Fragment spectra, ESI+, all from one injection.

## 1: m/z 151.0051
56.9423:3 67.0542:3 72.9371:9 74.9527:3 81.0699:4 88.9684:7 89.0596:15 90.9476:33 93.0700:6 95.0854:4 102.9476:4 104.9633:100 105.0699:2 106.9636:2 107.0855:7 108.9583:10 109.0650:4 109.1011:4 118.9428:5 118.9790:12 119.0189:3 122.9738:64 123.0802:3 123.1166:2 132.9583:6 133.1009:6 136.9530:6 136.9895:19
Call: Likely inorganic or metal-containing ion. Estimated probability 0.80. Observed at 1.8 min.

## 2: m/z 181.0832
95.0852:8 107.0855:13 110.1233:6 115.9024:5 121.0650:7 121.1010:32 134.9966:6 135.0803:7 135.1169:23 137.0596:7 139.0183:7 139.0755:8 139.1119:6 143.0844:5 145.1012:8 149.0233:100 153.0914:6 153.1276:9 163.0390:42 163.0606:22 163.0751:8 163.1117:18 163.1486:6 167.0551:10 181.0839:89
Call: Best ion formula, uncertain: C8H14NaO3+. This spectrum alone may not be enough to confirm it. Observed at 1.8 min.

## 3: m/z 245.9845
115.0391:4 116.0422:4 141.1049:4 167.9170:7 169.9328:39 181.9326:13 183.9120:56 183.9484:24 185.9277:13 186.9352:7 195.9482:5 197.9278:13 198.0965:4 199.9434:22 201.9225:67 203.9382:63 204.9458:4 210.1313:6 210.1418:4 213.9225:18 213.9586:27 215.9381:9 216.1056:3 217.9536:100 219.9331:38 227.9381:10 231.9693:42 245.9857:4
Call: Likely inorganic or metal-containing ion. Estimated probability 0.80. Observed at 1.9 min.

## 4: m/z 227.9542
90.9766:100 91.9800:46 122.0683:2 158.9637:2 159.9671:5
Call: Likely inorganic or metal-containing ion. Estimated probability 0.80. Observed at 1.8 min.

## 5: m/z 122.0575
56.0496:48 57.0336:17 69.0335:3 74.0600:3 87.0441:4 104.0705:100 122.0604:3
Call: Best ion formula, uncertain: C7H8NO+. Observed at 1.8 min.

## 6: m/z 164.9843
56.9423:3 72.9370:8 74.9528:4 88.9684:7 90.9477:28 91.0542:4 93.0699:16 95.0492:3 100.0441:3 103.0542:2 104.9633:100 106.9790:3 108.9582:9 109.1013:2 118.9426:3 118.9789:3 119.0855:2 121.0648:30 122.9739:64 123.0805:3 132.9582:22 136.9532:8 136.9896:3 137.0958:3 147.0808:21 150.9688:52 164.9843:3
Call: Probably not a sample metabolite as such: iron adduct ion, FeC3H9O4+. Estimated probability 0.97. Observed at 2.0 min.

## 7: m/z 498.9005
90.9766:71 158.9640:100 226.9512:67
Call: Probably not a sample metabolite as such: salt cluster ion, C7H3O10F6Na6+. Estimated probability 0.96. Observed at 1.8 min.

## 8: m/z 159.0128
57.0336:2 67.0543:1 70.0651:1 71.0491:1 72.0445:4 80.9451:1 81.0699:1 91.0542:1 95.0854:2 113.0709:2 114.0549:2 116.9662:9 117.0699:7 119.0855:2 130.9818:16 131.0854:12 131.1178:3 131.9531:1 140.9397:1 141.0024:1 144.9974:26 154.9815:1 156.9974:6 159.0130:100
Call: Precursor loses C2H4 to 130.9818, C3H6 to 116.9662. Small ions: 57.0336 C3H5O+. Observed at 2.0 min.

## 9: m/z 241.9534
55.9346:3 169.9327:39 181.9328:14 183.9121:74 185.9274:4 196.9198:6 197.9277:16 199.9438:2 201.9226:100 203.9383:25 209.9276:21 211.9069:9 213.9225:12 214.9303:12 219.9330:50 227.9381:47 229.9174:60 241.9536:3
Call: Likely inorganic or metal-containing ion. Estimated probability 0.80. Observed at 1.9 min.

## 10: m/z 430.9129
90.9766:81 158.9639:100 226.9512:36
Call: Likely inorganic or metal-containing ion. Estimated probability 0.80. Observed at 1.8 min.

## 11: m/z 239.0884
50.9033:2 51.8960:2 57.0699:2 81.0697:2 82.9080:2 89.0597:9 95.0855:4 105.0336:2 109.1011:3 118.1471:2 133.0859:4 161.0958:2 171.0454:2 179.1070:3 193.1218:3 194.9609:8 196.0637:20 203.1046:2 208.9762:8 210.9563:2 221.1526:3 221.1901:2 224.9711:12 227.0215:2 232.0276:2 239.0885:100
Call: Ion formula C10H16NaO5+; adduct and structure open. This ion alone may not settle the call. Observed at 1.9 min.

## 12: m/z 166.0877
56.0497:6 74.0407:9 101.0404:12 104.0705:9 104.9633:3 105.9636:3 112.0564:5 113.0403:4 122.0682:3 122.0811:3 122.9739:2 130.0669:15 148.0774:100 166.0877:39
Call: Precursor loses H2O to 148.0774, 2 H2O to 130.0669. Small ions: 104.0705 C4H10NO2+, 56.0497 C3H6N+. Observed at 2.0 min.

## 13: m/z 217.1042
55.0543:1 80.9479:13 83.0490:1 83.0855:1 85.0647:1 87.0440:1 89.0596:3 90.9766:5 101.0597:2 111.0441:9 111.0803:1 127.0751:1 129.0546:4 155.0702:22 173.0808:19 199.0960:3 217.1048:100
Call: Best ion formula, uncertain: C9H14N4NaO+. This scan alone may not settle the call. Observed at 1.8 min.

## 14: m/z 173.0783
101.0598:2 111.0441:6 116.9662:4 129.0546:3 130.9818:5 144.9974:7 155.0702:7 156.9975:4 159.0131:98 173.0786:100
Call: Best ion formula, uncertain: C6H14NaO4+. This ion alone may not settle the call. Observed at 1.9 min.

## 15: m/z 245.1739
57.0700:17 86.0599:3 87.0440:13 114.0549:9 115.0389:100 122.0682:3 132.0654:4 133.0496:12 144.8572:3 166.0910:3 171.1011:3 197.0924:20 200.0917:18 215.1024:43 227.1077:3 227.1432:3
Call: Best ion formula, uncertain: C13H25O4+. Estimated probability 0.64. Observed at 2.0 min.
Assigned peaks: 57.0700 C4H9+ | 87.0440 C4H7O2+ | 115.0389 C5H7O3+ | 133.0496 C5H9O4+

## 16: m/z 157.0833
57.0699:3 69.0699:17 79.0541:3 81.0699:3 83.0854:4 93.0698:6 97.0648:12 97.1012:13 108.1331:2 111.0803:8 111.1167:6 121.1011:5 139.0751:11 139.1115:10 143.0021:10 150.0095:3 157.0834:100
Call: Ion C6H14NaO3+, likely [M+Na]+ of C6H14O3; structure open. Observed at 1.9 min.

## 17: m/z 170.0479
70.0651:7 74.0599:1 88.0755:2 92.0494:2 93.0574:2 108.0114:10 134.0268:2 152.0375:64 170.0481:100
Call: Tentatively 2-(2-hydroxyethylamino)ethanesulfonic acid, O=S(=O)(O)CCNCCO (C4H11NO4S, [M+H]+). Likely class: Organic sulfonic acids and derivatives. Estimated probability 0.58. Observed at 2.0 min.
Assigned peaks: 70.0651 C4H8N+ | 108.0114 C2H6NO2S+ | 152.0375 C4H10NO3S+ | 170.0481 precursor
Chance of each structure for C4H11NO4S [M+H]+: 2-(2-hydroxyethylamino)ethanesulfonic acid, O=S(=O)(O)CCNCCO: 0.58 | something else: 0.42

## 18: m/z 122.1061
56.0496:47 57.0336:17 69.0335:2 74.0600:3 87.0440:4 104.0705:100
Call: Not annotated. Observed at 2.0 min.

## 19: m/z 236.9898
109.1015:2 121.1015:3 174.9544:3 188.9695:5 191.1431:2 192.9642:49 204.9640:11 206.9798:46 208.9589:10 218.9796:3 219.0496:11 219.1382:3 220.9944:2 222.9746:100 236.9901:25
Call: Likely inorganic or metal-containing ion. This scan alone may not settle the call. Estimated probability 0.78. Observed at 1.9 min.

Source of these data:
Mass spectrometer: Q Exactive HF
Study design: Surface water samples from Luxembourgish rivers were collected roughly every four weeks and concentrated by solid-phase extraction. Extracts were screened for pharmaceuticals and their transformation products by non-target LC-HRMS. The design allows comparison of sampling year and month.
Setting: river, Luxembourg monitoring
Extract: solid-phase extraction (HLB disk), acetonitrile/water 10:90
Material: river surface water
Method: LC-HRMS Q Exactive HF, positive mode
Title: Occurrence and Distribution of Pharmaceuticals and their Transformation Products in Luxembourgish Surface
